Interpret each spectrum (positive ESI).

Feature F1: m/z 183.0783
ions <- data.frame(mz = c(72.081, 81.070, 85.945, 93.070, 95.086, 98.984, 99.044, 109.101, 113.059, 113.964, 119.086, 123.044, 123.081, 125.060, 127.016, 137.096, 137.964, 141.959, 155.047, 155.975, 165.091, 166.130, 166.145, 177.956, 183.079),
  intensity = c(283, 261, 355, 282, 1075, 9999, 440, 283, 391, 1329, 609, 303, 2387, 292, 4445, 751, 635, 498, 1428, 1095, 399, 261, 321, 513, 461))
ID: [M+H]+ of C6H15O4P; a weak lead is Triethyl phosphate, CCOP(=O)(OCC)OCC or something close to it. A better scan would help confirm this. Confidence 0.69. RT = 2.9 min.
Possible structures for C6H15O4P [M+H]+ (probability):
  45% Triethyl phosphate, CCOP(=O)(OCC)OCC
  55% other
Peak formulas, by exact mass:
  183.079 precursor
  155.047 C4H12O4P+ (C2H4 lost)
  127.016 C2H8O4P+ (C4H8 lost)
  98.984 H4O4P+ (C6H12 lost)

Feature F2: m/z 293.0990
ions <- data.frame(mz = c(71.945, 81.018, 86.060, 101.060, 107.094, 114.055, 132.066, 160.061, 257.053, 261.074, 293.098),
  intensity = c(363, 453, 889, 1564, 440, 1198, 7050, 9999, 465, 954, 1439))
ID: Likely EDTA, O=C(O)CN(CCN(CC(=O)O)CC(=O)O)CC(=O)O or a close isomer (C10H16N2O8, [M+H]+). Likely class: Carboxylic acids and derivatives. Confidence 0.83. RT = 3.2 min.
Possible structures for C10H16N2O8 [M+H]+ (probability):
  46% EDTA, O=C(O)CN(CCN(CC(=O)O)CC(=O)O)CC(=O)O
  54% other
Peak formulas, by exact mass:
  293.098 precursor
  160.061 C6H10NO4+
  132.066 C5H10NO3+
  114.055 C5H8NO2+
  101.060 C5H9O2+
  86.060 C4H8NO+
  81.018 CH5O4+

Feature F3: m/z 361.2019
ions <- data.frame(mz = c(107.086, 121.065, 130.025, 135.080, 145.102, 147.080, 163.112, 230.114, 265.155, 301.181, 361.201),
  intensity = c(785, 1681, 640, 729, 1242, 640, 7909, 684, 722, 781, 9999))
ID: Tentatively Cortisone, CC12CCC(=O)C=C1CCC1C2C(=O)CC2(C)C1CCC2(O)C(=O)CO (C21H28O5, [M+H]+). Likely class: Steroids and steroid derivatives. Confidence 0.66. RT = 3.3 min.
Possible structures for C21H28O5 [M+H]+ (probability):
  66% Cortisone, CC12CCC(=O)C=C1CCC1C2C(=O)CC2(C)C1CCC2(O)C(=O)CO
  34% other
Peak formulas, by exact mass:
  361.201 precursor
  301.181 C19H25O3+ (C2H4O2 lost)
  163.112 C11H15O+
  147.080 C10H11O+
  145.102 C11H13+
  135.080 C9H11O+
  121.065 C8H9O+
  107.086 C8H11+

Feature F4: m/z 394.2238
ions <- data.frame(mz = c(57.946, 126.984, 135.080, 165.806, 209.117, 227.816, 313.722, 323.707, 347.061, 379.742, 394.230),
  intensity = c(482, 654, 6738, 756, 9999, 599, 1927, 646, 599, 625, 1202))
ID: Likely Bisphenol A bis(2,3-dihydroxypropyl) ether, CC(C)(c1ccc(OCC(O)CO)cc1)c1ccc(OCC(O)CO)cc1 (C21H28O6, [M+NH4]+). Confidence 0.75. RT = 3.4 min.
Possible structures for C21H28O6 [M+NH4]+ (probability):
  75% Bisphenol A bis(2,3-dihydroxypropyl) ether, CC(C)(c1ccc(OCC(O)CO)cc1)c1ccc(OCC(O)CO)cc1
  25% other
Peak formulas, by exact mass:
  209.117 C12H17O3+ from *C(C)(C)c1ccc(OCC(O)CO)cc1
  135.080 C9H11O+

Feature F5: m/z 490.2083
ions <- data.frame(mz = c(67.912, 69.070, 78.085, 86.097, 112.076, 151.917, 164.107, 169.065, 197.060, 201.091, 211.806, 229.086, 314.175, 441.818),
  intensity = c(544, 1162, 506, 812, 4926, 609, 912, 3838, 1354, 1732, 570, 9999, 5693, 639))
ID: C25H32NO9+; most likely C25H31NO9 as [M+H]+. No structure assigned. Likely class: Organooxygen compounds. Confidence 0.88. RT = 3.5 min.
Possible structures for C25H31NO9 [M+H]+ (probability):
  15% COc1cc(C=CC=CC=CC(=O)N2CCCCC2)ccc1OC1OC(C(=O)O)C(O)C(O)C1O (in silico)
  85% other
Peak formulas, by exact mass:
  314.175 C19H24NO3+
  229.086 C14H13O3+
  201.091 C13H13O2+
  197.060 C13H9O2+
  169.065 C12H9O+
  164.107 C10H14NO+
  112.076 C6H10NO+
  86.097 C5H12N+
  69.070 C5H9+

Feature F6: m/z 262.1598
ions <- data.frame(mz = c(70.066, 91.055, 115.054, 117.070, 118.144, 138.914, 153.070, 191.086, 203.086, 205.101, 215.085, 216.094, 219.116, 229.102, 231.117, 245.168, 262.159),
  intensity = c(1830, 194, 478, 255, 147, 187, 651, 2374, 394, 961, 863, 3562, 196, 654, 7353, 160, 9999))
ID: [M+H]+ of C19H19N; a weak lead is Norcyclobenzaprine, CNCCC=C1c2ccccc2C=Cc2ccccc21 or something close to it. Likely class: Dibenzocycloheptenes. Confidence 0.67. RT = 3.5 min.
Possible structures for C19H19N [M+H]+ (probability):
  48% Norcyclobenzaprine, CNCCC=C1c2ccccc2C=Cc2ccccc21
  10% CNCCC=C1C=c2ccccc2=Cc2ccccc21
  6% CNCC=CC12CC(c3ccccc31)c1ccccc12
  36% other
Peak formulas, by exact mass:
  262.159 precursor
  231.117 C18H15+ (CH5N lost)
  216.094 C17H12+•
  205.101 C16H13+ (C3H7N lost)
  203.086 C16H11+ (C3H9N lost)
  191.086 C15H11+ (C4H9N lost)
  153.070 C12H9+
  115.054 C9H7+
  70.066 C4H8N+

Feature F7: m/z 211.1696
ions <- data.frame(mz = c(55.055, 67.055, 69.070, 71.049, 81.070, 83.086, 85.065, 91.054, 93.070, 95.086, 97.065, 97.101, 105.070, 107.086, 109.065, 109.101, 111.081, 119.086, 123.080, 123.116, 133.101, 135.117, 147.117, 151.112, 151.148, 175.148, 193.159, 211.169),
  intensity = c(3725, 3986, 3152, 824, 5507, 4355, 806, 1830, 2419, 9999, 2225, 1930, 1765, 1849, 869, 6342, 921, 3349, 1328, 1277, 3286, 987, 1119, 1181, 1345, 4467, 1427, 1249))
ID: Probably FA 13:1;O, C13H24O3, as [M+H-H2O]+. Confidence 0.74. RT = 4.0 min.
Peak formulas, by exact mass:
  211.169 precursor
  193.159 C13H21O+ (H2O lost)
  175.148 C13H19+ (2 H2O lost)
  151.148 C11H19+ (C2H4O2 lost)
  151.112 C10H15O+ (C3H8O lost)
  147.117 C11H15+ (C2H8O2 lost)
  135.117 C10H15+ (C3H8O2 lost)
  133.101 C10H13+ (C3H10O2 lost)
  123.116 C9H15+ (C4H8O2 lost)
  123.080 C8H11O+ (C5H12O lost)
  111.081 C7H11O+
  109.101 C8H13+
  109.065 C7H9O+
  107.086 C8H11+
  105.070 C8H9+
  97.101 C7H13+
  97.065 C6H9O+
  95.086 C7H11+
  93.070 C7H9+
  91.054 C7H7+
  85.065 C5H9O+
  83.086 C6H11+
  81.070 C6H9+
  71.049 C4H7O+
  69.070 C5H9+
  67.055 C5H7+
  55.055 C4H7+

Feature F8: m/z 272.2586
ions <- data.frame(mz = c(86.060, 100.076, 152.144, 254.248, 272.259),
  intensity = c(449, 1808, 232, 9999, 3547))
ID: C16H34NO2+; most likely C16H33NO2 as [M+H]+. No structure assigned. Confidence 0.81. RT = 4.2 min.
Possible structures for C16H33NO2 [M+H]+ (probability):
  11% CCCCCCCCCCCCN1CCOC(O)C1 (in silico)
  89% other
Peak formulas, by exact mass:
  272.259 precursor
  254.248 C16H32NO+ (H2O lost)
  100.076 C5H10NO+
  86.060 C4H8NO+

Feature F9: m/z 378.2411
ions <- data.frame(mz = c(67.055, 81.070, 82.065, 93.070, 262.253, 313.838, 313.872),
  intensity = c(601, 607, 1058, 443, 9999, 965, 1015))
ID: Ion formula C18H37NO5P+; adduct and structure open. Some main peaks are unassigned, so the spectrum may be mixed. RT = 4.3 min

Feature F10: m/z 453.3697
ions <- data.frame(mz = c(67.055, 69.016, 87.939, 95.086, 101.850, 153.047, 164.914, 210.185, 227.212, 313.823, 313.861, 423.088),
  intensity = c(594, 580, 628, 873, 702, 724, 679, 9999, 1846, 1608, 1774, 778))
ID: Low-mass fragments fit 95.086 C7H11+. Tentative formulas, best first: C26H49N2O4+ (40% of fragment height). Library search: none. RT = 4.5 min

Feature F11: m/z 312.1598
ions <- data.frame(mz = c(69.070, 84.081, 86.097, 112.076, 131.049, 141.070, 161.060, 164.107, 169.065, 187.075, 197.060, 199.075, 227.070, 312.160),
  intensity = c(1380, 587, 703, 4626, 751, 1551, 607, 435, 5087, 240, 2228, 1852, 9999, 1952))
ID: Likely Piperettine, O=C(C=CC=CC=Cc1ccc2c(c1)OCO2)N1CCCCC1 (C19H21NO3, [M+H]+). Likely class: Benzodioxoles. Confidence 0.72. RT = 4.8 min.
Possible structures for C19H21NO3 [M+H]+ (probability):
  72% Piperettine, O=C(C=CC=CC=Cc1ccc2c(c1)OCO2)N1CCCCC1
  28% other
Peak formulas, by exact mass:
  312.160 precursor
  227.070 C14H11O3+ from *C(=O)C=CC=CC=Cc1ccc2c(c1)OCO2
  199.075 C13H11O2+ from *C=CC=CC=Cc1ccc2c(c1)OCO2
  197.060 C13H9O2+
  169.065 C12H9O+
  164.107 C10H14NO+ from *C=CC=CC(=O)N1CCCCC1
  161.060 C10H9O2+
  141.070 C11H9+
  131.049 C9H7O+
  112.076 C6H10NO+ from *C(=O)N1CCCCC1
  86.097 C5H12N+ from *N1CCCCC1
  84.081 C5H10N+ tetrahydropyridinium (piperidine type)
  69.070 C5H9+

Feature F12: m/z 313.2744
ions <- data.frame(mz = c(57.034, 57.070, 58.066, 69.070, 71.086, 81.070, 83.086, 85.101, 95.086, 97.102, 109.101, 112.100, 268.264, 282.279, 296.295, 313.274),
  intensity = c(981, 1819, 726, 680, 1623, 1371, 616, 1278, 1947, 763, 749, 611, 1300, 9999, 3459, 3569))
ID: Ion formula probably C19H37O3+. May be an in-source fragment. Some main peaks are unassigned, so the spectrum may be mixed. RT = 5.0 min

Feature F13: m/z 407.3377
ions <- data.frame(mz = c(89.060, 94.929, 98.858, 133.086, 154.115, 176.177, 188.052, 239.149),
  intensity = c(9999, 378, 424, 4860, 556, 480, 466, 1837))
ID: Likely Laureth-5, CCCCCCCCCCCCOCCOCCOCCOCCOCCO or a close isomer (C22H46O6, [M+H]+). Likely class: Organooxygen compounds. Confidence 0.74. RT = 5.7 min.
Possible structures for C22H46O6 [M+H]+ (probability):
  74% Laureth-5, CCCCCCCCCCCCOCCOCCOCCOCCOCCO
  26% other
Peak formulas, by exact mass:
  239.149 C10H23O6+

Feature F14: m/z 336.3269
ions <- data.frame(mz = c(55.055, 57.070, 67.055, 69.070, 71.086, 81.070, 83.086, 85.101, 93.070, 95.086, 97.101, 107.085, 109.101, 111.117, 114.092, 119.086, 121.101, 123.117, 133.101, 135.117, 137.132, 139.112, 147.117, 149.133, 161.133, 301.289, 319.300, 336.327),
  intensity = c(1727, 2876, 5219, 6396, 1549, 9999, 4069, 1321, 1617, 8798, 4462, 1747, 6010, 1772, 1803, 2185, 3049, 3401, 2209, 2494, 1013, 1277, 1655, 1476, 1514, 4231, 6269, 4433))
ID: Tentatively the lipid FA 22:2 amide (C22H41NO, [M+H]+). Confidence 0.60. RT = 5.9 min.
Peak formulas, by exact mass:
  336.327 precursor
  319.300 C22H39O+ (NH3 lost)
  301.289 C22H37+ (H2O + NH3 lost)
  161.133 C12H17+
  149.133 C11H17+
  147.117 C11H15+
  139.112 C9H15O+
  137.132 C10H17+
  135.117 C10H15+
  133.101 C10H13+
  123.117 C9H15+
  121.101 C9H13+
  119.086 C9H11+
  114.092 C6H12NO+
  111.117 C8H15+
  109.101 C8H13+
  107.085 C8H11+
  97.101 C7H13+
  95.086 C7H11+
  93.070 C7H9+
  85.101 C6H13+
  83.086 C6H11+
  81.070 C6H9+
  71.086 C5H11+
  69.070 C5H9+
  67.055 C5H7+
  57.070 C4H9+
  55.055 C4H7+

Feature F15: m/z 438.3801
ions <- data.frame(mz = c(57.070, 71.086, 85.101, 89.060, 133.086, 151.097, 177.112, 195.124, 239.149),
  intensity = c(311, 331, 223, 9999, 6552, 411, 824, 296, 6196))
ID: C23H52NO6+; most likely C23H48O6 as [M+NH4]+. No structure assigned. Likely class: Organooxygen compounds. Confidence 0.89. RT = 6.0 min.
Possible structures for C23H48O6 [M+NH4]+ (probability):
  20% 2-[2-[2-[2-(2-tridecoxyethoxy)ethoxy]ethoxy]ethoxy]ethanol, CCCCCCCCCCCCCOCCOCCOCCOCCOCCO
  11% CCCCCCCCCCCC(C)OCCOCCOCCOCCOCCO (in silico)
  69% other
Peak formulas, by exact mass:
  239.149 C10H23O6+
  151.097 C6H15O4+

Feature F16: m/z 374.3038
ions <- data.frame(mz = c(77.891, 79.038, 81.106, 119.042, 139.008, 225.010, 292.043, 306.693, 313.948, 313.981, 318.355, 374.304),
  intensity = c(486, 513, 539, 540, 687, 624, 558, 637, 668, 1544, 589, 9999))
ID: Ion formula C22H41NNaO2+; adduct and structure open. Another ion of the same compound would help confirm this. RT = 6.1 min

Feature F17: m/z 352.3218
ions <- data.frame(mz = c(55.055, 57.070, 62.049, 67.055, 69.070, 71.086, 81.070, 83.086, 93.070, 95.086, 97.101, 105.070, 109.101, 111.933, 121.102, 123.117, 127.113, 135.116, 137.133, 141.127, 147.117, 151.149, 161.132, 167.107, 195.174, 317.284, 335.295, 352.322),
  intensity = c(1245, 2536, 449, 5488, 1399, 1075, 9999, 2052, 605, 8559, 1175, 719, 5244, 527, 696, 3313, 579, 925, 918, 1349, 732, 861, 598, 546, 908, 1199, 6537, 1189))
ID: Tentatively the lipid FA 22:3 (C22H38O2, [M+NH4]+). Confidence 0.51. RT = 6.1 min.
Peak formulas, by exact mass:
  352.322 precursor
  335.295 C22H39O2+ (NH3 lost)
  317.284 C22H37O+ (H2O + NH3 lost)
  195.174 C13H23O+
  167.107 C10H15O2+
  161.132 C12H17+
  151.149 C11H19+
  147.117 C11H15+
  141.127 C9H17O+
  137.133 C10H17+
  135.116 C10H15+
  127.113 C8H15O+
  123.117 C9H15+
  121.102 C9H13+
  109.101 C8H13+
  105.070 C8H9+
  97.101 C7H13+
  95.086 C7H11+
  93.070 C7H9+
  83.086 C6H11+
  81.070 C6H9+
  71.086 C5H11+
  69.070 C5H9+
  67.055 C5H7+
  57.070 C4H9+
  55.055 C4H7+

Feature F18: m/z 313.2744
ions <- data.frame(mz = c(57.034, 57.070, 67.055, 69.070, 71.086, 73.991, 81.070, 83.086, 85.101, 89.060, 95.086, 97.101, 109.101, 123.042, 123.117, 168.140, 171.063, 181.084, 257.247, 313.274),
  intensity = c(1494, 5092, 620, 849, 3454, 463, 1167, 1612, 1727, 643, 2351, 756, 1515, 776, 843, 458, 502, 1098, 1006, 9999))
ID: Probably MG 16:0, C19H38O4, as [M+H-H2O]+. Confidence 0.83. RT = 6.2 min.
Peak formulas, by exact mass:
  313.274 precursor
  257.247 C16H33O2+ (C3H4O lost)
  123.117 C9H15+
  109.101 C8H13+
  97.101 C7H13+
  95.086 C7H11+
  85.101 C6H13+
  83.086 C6H11+
  81.070 C6H9+
  71.086 C5H11+
  69.070 C5H9+
  67.055 C5H7+
  57.070 C4H9+
  57.034 C3H5O+

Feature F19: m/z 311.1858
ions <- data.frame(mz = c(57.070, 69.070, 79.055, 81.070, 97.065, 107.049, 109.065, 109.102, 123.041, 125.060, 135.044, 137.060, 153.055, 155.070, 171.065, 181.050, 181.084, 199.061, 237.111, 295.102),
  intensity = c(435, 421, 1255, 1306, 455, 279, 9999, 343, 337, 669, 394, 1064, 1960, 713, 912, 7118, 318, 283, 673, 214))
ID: C17H27O5+; most likely C17H26O5 as [M+H]+. No structure assigned. Confidence 0.90. RT = 6.2 min.
Possible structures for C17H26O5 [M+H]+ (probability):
  11% CC(C)COC(=O)C1=C(C(=O)OCC(C)C)C2(C)CCC1O2
  5% dibutyl 3-oxatricyclo[3.2.1.02,4]octane-6,7-dicarboxylate, CCCCOC(=O)C1C2CC(C3OC23)C1C(=O)OCCCC
  84% other
Peak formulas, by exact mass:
  181.050 C9H9O4+
  171.065 C8H11O4+
  155.070 C8H11O3+
  153.055 C8H9O3+
  137.060 C8H9O2+
  125.060 C7H9O2+
  109.065 C7H9O+
  97.065 C6H9O+
  81.070 C6H9+
  79.055 C6H7+
  69.070 C5H9+
  57.070 C4H9+

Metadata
Organism: Homo sapiens
MS platform: Q Exactive
Run details: material: plasma; clinical group: osteoarthritis
Dataset: 05122022 Osteoarthritis plasma
MassIVE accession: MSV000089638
